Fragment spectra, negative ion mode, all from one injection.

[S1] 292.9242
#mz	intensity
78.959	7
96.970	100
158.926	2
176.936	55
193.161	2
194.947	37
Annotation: Reads as inorganic or metal-containing ion. Confidence 0.80.

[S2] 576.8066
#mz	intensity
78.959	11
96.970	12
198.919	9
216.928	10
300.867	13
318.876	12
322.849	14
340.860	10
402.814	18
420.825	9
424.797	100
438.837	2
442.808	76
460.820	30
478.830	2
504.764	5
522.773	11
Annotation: Reads as inorganic or metal-containing ion. Confidence 0.80.

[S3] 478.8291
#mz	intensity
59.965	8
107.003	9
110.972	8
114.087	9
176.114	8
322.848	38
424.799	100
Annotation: Reads as inorganic or metal-containing ion. Confidence 0.65.

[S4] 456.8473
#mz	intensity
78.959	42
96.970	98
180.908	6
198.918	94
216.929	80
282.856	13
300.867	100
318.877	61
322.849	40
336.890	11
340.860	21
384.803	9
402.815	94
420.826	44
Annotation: Reads as inorganic or metal-containing ion. Confidence 0.80.

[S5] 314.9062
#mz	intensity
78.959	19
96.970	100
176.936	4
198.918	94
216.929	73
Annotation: Reads as inorganic or metal-containing ion. Confidence 0.80.

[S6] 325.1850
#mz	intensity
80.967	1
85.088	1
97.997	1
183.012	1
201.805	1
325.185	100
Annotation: Tentative composition C18H29O3S-.

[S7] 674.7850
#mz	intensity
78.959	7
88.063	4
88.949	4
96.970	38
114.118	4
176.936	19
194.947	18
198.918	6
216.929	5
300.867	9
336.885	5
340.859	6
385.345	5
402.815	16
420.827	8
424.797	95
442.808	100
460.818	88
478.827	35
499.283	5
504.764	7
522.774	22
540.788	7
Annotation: Reads as inorganic or metal-containing ion. Confidence 0.80.

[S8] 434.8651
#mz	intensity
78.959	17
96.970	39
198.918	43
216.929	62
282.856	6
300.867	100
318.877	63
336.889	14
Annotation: Reads as inorganic or metal-containing ion. Confidence 0.80.

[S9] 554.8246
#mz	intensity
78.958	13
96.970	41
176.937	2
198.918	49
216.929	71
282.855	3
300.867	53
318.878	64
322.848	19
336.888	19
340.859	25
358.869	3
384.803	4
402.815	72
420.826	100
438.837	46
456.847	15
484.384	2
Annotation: Reads as inorganic or metal-containing ion. Confidence 0.80.

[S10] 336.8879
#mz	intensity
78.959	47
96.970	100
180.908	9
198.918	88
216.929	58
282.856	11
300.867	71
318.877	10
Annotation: Reads as inorganic or metal-containing ion. Confidence 0.80.

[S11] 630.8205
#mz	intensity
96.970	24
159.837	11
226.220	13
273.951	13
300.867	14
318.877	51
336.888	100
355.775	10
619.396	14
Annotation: Reads as inorganic or metal-containing ion. Confidence 0.80.

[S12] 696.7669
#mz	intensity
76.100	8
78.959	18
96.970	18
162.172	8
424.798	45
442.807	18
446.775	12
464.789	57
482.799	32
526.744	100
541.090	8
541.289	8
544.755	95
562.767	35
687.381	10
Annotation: Reads as inorganic or metal-containing ion. Confidence 0.80.

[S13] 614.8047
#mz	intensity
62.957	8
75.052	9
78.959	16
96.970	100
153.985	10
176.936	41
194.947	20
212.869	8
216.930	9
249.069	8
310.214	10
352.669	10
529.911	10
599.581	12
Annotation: Reads as inorganic or metal-containing ion. Confidence 0.80.

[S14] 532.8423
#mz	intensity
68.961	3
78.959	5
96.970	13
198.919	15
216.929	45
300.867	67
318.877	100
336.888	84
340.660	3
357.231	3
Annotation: Reads as inorganic or metal-containing ion. Confidence 0.80.

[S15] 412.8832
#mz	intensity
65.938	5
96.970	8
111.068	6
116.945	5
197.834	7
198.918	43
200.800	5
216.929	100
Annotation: Reads as inorganic or metal-containing ion. Confidence 0.80.

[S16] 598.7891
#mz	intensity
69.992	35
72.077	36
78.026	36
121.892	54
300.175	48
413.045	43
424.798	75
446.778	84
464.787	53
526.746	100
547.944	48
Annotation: Reads as inorganic or metal-containing ion. Confidence 0.65.

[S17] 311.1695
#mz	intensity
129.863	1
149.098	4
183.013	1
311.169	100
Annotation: Assigned ions: 183.013 C8H7O3S-, 149.098 C10H13O-. Ion C17H27O3S-, likely [M-H]- of C17H28O3S; structure open. Class: Benzene and substituted derivatives. Confidence 0.90.

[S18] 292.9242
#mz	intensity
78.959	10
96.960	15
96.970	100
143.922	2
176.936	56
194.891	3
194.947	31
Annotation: Reads as inorganic or metal-containing ion. Confidence 0.80.

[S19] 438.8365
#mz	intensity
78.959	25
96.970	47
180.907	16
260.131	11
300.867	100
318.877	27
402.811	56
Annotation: Reads as inorganic or metal-containing ion. Confidence 0.80.

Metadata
Sample origin: Homo sapiens
MS platform: Thermo Q Exactive Orbitrap
Preparation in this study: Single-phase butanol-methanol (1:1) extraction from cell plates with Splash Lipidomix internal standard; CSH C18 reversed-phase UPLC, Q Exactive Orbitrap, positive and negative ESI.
This injection: strain: LNCaP AI; method: negative polarity, reversed-phase C18; extract: butanol-methanol (1:1); material: LNCaP AI cells; chromatography: Reversed phase; Acquity CSH C18 (100 x 2.1mm, 1.7um)
Data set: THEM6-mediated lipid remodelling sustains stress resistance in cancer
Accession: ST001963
